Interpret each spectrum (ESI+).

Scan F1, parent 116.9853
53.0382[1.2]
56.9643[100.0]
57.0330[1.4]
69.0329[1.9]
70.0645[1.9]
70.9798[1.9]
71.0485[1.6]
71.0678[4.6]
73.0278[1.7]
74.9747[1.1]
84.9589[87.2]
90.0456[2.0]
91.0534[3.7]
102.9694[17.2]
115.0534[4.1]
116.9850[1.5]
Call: Likely inorganic or metal-containing ion. Confidence 0.80. Eluted at 202 s.

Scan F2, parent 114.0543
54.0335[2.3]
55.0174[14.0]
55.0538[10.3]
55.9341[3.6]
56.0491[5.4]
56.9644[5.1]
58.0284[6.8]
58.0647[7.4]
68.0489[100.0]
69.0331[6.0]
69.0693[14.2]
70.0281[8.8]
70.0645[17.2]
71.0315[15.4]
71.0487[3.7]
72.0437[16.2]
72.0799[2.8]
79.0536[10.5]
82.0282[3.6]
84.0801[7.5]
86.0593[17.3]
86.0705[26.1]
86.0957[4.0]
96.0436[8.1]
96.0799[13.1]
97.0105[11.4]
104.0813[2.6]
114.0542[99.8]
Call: C5H8NO2+; most likely C5H7NO2 as [M+H]+. No structure assigned. Confidence 0.87. Eluted at 202 s.
Peaks: m/z 55.0174 C3H3O+ loss of C2H5NO; m/z 55.0538 C4H7+ loss of CHNO2; m/z 56.0491 C3H6N+ loss of C2H2O2; m/z 58.0284 C2H4NO+ loss of C3H4O; m/z 58.0647 C3H8N+ loss of C2O2; m/z 68.0489 C4H6N+ loss of CH2O2; m/z 69.0331 C4H5O+ loss of CH3NO; m/z 70.0281 C3H4NO+ loss of C2H4O; m/z 70.0645 C4H8N+ loss of CO2; m/z 72.0437 C3H6NO+ loss of C2H2O; m/z 86.0593 C4H8NO+ loss of CO; m/z 96.0436 C5H6NO+ loss of H2O; m/z 114.0542 precursor

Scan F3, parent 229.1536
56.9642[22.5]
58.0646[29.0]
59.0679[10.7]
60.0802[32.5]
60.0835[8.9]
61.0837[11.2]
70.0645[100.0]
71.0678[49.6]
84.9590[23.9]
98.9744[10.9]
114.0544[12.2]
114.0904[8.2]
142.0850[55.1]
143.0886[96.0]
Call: Likely Tmap, CC(C(=O)N1CCCC1C(=O)[O-])[N+](C)(C)C (C11H21N2O3, [M]+). Class: Carboxylic acids and derivatives. Confidence 0.77. Eluted at 208 s.
Chance of each structure for C11H20N2O3 [M]+: Tmap, CC(C(=O)N1CCCC1C(=O)[O-])[N+](C)(C)C 0.77; not listed 0.23
Peaks: m/z 58.0646 C3H8N+ loss of C8H13NO3; m/z 60.0802 C3H10N+ protonated trimethylamine; m/z 70.0645 C4H8N+ pyrrolinium (proline/pyrrolidine immonium); m/z 114.0544 C5H8NO2+ loss of C6H13NO; m/z 114.0904 C6H12NO+ loss of C5H9NO2; m/z 142.0850 C7H12NO2+ loss of C4H9NO

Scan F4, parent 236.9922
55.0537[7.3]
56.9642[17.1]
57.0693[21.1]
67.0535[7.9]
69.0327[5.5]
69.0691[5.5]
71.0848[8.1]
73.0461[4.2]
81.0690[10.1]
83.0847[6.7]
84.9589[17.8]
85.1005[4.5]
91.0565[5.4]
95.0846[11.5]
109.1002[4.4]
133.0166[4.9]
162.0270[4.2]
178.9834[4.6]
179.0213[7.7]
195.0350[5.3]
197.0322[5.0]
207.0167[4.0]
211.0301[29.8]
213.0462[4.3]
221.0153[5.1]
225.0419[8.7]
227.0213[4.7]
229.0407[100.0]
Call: No confident formula. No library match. Eluted at 204 s.

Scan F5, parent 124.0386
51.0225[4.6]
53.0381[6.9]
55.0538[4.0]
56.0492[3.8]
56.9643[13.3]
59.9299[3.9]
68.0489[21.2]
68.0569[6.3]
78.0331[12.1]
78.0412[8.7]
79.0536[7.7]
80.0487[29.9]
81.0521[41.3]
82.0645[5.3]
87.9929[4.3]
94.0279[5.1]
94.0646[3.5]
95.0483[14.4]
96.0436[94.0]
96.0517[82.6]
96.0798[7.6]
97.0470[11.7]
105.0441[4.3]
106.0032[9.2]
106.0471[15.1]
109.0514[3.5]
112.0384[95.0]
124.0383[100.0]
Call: C6H6NO2+; most likely C6H5NO2 as [M+H]+. No structure assigned. Class: Pyridines and derivatives. Confidence 0.80. Eluted at 205 s.
Chance of each structure for C6H5NO2 [M+H]+: nicotinic acid, O=C(O)c1cccnc1 0.11; 1H-azepine-2,3-dione, O=c1cccc[nH]c1=O 0.03; not listed 0.86
Peaks: m/z 51.0225 C4H3+ loss of C2H3NO2; m/z 53.0381 C4H5+ loss of C2HNO2; m/z 68.0489 C4H6N+ loss of C2O2; m/z 78.0331 C5H4N+ loss of CH2O2; m/z 80.0487 C5H6N+ loss of CO2; m/z 94.0279 C5H4NO+ loss of CH2O; m/z 96.0436 C5H6NO+ loss of CO; m/z 124.0383 precursor

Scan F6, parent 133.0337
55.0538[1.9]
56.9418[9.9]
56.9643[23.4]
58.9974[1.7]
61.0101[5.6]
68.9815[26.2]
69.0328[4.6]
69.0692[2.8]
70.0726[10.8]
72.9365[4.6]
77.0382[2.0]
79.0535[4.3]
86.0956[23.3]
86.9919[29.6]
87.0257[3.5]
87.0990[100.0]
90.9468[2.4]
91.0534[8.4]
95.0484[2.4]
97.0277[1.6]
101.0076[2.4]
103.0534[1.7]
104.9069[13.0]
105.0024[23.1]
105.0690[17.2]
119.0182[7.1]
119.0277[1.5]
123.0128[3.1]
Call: Reads as magnesium adduct ion (MgC3H9O4+). A better scan would help confirm this. Confidence 0.95. Eluted at 205 s.

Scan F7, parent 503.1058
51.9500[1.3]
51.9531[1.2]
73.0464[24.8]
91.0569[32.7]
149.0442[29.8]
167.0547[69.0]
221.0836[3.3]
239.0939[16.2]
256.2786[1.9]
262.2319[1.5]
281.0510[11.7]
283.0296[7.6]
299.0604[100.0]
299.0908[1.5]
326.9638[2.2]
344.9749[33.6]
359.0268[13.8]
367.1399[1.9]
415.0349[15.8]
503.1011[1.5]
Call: Small ions: 167.0547 C6H7N4O2+, 149.0442 C6H5N4O+. No confident formula. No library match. Eluted at 204 s.

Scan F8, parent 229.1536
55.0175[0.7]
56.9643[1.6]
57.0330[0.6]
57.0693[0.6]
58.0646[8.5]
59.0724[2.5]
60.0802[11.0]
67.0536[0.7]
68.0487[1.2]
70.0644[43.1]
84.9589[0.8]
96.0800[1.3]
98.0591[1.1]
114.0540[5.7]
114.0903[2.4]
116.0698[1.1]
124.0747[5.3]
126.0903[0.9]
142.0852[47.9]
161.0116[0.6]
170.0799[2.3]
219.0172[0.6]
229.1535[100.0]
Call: [M]+ of C11H21N2O3; best candidate, uncertain: Tmap, CC(C(=O)N1CCCC1C(=O)[O-])[N+](C)(C)C. Class: Carboxylic acids and derivatives. Confidence 0.70. Eluted at 208 s.
Chance of each structure for C11H20N2O3 [M]+: Tmap, CC(C(=O)N1CCCC1C(=O)[O-])[N+](C)(C)C 0.70; not listed 0.30
Peaks: m/z 58.0646 C3H8N+ loss of C8H13NO3; m/z 60.0802 C3H10N+ loss of C8H11NO3; m/z 70.0644 C4H8N+ loss of C7H13NO3; m/z 114.0540 C5H8NO2+ loss of C6H13NO; m/z 114.0903 C6H12NO+ loss of C5H9NO2; m/z 124.0747 C7H10NO+ loss of C4H11NO2; m/z 142.0852 C7H12NO2+ loss of C4H9NO; m/z 170.0799 C8H12NO3+ loss of C3H9N; m/z 229.1535 precursor

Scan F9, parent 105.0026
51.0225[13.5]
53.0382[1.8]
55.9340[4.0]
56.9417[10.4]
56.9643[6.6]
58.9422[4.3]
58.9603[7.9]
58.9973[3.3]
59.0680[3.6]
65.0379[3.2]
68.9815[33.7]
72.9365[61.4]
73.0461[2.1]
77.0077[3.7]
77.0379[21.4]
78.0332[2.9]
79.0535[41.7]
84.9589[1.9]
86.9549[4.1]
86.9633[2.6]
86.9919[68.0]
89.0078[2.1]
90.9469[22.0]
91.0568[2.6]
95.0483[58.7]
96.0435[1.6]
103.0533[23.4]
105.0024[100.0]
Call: Losses from the precursor: H2O to 86.9919, 2 H2O to 68.9815, C2H6O to 58.9603. No confident formula. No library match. Eluted at 202 s.

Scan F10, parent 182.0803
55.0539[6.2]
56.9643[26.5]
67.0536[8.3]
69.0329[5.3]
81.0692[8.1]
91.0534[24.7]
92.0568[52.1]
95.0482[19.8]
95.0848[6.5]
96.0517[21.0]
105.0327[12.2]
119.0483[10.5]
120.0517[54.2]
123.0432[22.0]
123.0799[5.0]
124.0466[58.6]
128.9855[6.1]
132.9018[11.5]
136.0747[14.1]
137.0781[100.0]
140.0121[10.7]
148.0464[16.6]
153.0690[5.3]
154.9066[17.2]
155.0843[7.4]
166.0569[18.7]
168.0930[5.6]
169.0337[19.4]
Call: Best ion formula, uncertain: C9H12NO3+. Much of the strong signal is not assigned to this ion. Eluted at 206 s.

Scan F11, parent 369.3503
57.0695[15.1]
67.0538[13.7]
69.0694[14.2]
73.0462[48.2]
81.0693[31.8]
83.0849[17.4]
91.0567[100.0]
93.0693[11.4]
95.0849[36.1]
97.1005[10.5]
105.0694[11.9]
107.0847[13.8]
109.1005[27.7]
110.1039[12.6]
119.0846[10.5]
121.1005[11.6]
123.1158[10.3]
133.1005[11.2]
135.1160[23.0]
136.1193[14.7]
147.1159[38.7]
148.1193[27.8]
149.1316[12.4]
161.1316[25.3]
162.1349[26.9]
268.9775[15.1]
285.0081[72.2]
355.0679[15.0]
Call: The ion is C27H45+. Class: Steroids and steroid derivatives. A better scan would help confirm this. Confidence 0.98. Eluted at 208 s.
Chance of each structure: Cholestan-3-One, CC(C)CCCC(C)C1CCC2C3CCC4CC(=O)CCC4(C)C3CCC12C as [M+H-H2O]+ 0.16; 5-beta-cholestan-3-beta,6-beta-diol, CC(C)CCCC(C)C1CCC2C3CC(O)C4CC(O)CCC4(C)C3CCC12C as [M+H-2H2O]+ 0.06; 5beta-cholestane-3alpha,7alpha-diol, CC(C)CCCC(C)C1CCC2C3C(O)CC4CC(O)CCC4(C)C3CCC12C as [M+H-2H2O]+ 0.06; 5alpha-Hydroxycholesterol, CC(C)CCCC(C)C1CCC2C3CCC4(O)CC(O)CCC4(C)C3CCC12C as [M+H-2H2O]+ 0.05; CC(C)CCCC(C)C1CCC2C3CCC4CC(O)CC(O)C4(C)C3CCC12C as [M+H-2H2O]+ 0.05; not listed 0.62
Peaks: m/z 57.0695 C4H9+; m/z 67.0538 C5H7+; m/z 69.0694 C5H9+; m/z 81.0693 C6H9+; m/z 83.0849 C6H11+; m/z 93.0693 C7H9+; m/z 95.0849 C7H11+; m/z 97.1005 C7H13+; m/z 105.0694 C8H9+; m/z 107.0847 C8H11+; m/z 109.1005 C8H13+; m/z 119.0846 C9H11+; m/z 121.1005 C9H13+; m/z 123.1158 C9H15+; m/z 133.1005 C10H13+; m/z 135.1160 C10H15+; m/z 147.1159 C11H15+; m/z 149.1316 C11H17+; m/z 161.1316 C12H17+

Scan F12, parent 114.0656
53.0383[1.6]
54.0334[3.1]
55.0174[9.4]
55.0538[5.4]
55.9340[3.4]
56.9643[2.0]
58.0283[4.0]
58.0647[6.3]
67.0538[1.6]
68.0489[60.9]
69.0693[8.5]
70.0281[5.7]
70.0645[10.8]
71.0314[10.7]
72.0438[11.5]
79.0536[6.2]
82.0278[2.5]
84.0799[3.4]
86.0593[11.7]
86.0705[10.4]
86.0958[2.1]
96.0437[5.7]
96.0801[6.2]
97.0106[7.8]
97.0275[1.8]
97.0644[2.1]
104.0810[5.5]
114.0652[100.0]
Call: C4H8N3O+; most likely C4H7N3O as [M+H]+. No structure assigned. Eluted at 203 s.

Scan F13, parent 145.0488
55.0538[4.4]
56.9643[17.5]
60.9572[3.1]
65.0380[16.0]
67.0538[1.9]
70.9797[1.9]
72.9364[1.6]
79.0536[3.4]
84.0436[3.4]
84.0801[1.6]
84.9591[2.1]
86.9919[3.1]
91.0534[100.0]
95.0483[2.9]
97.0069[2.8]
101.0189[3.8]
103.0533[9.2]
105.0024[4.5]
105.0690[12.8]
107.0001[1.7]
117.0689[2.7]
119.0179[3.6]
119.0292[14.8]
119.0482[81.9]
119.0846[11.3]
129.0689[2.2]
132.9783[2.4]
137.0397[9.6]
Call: The ion is C6H9O4+. A better scan would help confirm this. Much of the strong signal is not assigned to this ion. Eluted at 205 s.

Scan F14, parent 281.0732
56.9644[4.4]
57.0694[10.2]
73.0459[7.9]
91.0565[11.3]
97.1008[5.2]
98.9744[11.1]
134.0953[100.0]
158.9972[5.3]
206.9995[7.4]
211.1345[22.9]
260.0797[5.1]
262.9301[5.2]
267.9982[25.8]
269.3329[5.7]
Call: Likely siloxane background ion. A better scan would help confirm this. Confidence 0.93. Eluted at 205 s.

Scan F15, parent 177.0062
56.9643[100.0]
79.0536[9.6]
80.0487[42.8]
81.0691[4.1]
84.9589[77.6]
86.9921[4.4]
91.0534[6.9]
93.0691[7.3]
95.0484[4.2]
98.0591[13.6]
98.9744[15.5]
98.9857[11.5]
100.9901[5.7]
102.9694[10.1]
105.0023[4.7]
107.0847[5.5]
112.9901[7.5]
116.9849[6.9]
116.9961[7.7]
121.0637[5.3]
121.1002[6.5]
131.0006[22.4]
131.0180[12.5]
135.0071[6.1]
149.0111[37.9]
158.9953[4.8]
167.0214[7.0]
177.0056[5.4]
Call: Reads as calcium adduct ion (CaC4H9O5+). Confidence 0.90. Eluted at 207 s.

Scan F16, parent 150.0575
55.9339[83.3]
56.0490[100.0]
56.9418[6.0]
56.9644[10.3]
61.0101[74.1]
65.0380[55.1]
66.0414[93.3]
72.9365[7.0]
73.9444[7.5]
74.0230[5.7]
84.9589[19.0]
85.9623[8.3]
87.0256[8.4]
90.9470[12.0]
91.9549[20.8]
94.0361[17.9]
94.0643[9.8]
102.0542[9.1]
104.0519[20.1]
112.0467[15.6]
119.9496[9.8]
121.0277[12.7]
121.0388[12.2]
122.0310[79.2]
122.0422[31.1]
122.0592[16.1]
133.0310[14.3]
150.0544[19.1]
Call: Likely Methionine, CSCCC(N)C(=O)O (C5H11NO2S, [M+H]+). Eluted at 202 s.

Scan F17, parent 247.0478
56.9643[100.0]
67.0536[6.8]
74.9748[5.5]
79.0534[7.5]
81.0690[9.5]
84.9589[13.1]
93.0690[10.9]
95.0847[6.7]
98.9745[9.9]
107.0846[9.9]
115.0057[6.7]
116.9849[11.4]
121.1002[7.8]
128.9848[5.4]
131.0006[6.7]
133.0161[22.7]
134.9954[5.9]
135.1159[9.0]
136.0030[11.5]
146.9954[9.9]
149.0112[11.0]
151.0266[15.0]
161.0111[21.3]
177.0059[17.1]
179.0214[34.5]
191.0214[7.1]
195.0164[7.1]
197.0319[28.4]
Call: Reads as calcium adduct ion (CaC8H15O6+). Confidence 0.59. Eluted at 206 s.

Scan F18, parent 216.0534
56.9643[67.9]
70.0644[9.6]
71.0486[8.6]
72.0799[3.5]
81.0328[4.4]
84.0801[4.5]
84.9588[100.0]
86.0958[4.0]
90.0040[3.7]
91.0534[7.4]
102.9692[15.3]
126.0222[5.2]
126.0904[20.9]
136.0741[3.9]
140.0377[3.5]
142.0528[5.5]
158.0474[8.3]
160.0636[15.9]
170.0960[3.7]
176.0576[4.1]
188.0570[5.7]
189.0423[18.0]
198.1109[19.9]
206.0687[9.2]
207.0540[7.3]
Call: Reads as calcium adduct ion (CaC7H14NO4+). Confidence 0.66. Eluted at 208 s.

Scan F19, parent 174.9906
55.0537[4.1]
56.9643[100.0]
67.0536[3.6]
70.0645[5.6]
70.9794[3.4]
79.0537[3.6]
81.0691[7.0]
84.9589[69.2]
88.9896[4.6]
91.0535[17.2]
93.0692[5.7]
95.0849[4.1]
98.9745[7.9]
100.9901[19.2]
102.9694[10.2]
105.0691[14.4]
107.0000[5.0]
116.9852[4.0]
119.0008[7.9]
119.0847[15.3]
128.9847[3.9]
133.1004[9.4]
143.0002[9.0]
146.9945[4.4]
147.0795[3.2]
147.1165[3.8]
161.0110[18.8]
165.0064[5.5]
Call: Reads as calcium adduct ion (CaC4H7O5+). A better scan would help confirm this. Confidence 0.91. Eluted at 201 s.

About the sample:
Source: Homo sapiens
Instrument: Orbitrap Fusion Lumos
Material: plasma (NIST RM 8231 suite)
Extract: cold ethanol protein precipitation
Method: C18 HSS T3, positive mode
Group: suite 1 material A
Dataset: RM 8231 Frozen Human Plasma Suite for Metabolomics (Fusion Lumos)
